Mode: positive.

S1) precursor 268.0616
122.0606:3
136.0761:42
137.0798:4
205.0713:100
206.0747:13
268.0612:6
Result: Likely Cc1c(OCC(F)(F)F)ccnc1CS(C)=O (C10H12F3NO2S, [M+H]+). Likely class: Pyridines and derivatives. Observed at 1.7 min.
Possible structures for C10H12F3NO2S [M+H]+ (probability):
  Cc1c(OCC(F)(F)F)ccnc1CS(C)=O: 0.79
  not listed: 0.21
Peak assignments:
  268.0612 C10H13F3NO2S+ (precursor)
  205.0713 C9H10F3NO+•

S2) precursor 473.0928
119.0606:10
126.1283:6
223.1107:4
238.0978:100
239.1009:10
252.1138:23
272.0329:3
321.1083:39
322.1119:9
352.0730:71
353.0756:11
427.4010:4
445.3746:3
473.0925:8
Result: [M]+ of C19H20F3N4O3S2; best candidate, uncertain: COc1cc[n+](-c2nc3ccc(C(F)(F)F)cc3[nH]2)c(CSSCC(N)C(=O)O)c1C. Observed at 2.5 min.
Possible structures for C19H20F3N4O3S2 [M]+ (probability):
  COc1cc[n+](-c2nc3ccc(C(F)(F)F)cc3[nH]2)c(CSSCC(N)C(=O)O)c1C: 0.54
  not listed: 0.46
Peak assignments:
  473.0925 C19H20F3N4O3S2+ (precursor)
  352.0730 C16H13F3N3OS+
  238.0978 C14H12N3O+
  126.1283 C8H16N+
  119.0606 C7H7N2+

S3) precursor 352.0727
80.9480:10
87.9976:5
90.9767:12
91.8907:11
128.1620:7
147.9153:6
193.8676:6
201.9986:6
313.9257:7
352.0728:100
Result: Reads as inorganic or metal-containing ion. Observed at 3.1 min.

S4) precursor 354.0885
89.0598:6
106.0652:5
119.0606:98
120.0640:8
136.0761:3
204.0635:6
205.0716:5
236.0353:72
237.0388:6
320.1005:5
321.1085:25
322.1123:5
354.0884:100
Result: Likely Cc1c(OCC(F)(F)F)ccnc1CSc1nc2ccccc2[nH]1 (C16H14F3N3OS, [M+H]+). Likely class: Benzimidazoles. Observed at 3.4 min.
Possible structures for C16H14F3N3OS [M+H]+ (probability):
  Cc1c(OCC(F)(F)F)ccnc1CSc1nc2ccccc2[nH]1: 0.81
  not listed: 0.19
Peak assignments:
  354.0884 C16H15F3N3OS+ (precursor)
  321.1085 C16H14F3N3O+•
  320.1005 C16H13F3N3O+ (H2S lost)
  204.0635 C9H9F3NO+
  119.0606 C7H7N2+
  106.0652 C7H8N+

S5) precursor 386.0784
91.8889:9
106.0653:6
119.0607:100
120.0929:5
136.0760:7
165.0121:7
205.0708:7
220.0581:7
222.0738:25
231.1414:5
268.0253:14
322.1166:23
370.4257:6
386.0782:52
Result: Likely Cc1c(OCC(F)(F)F)ccnc1CS(=O)(=O)c1nc2ccccc2[nH]1 (C16H14F3N3O3S, [M+H]+). Likely class: Benzimidazoles. Observed at 3.7 min.
Possible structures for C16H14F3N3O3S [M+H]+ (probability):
  Cc1c(OCC(F)(F)F)ccnc1CS(=O)(=O)c1nc2ccccc2[nH]1: 0.83
  Cc1c(OCC(F)(F)F)cc[n+]([O-])c1CS(=O)c1nc2ccccc2[nH]1: 0.06
  not listed: 0.11
Peak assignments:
  386.0782 C16H15F3N3O3S+ (precursor)
  322.1166 C16H15F3N3O+ (O2S lost)
  165.0121 C7H5N2OS+
  136.0760 C8H10NO+
  120.0929 C4H11FN3+
  119.0607 C7H7N2+
  106.0653 C7H8N+

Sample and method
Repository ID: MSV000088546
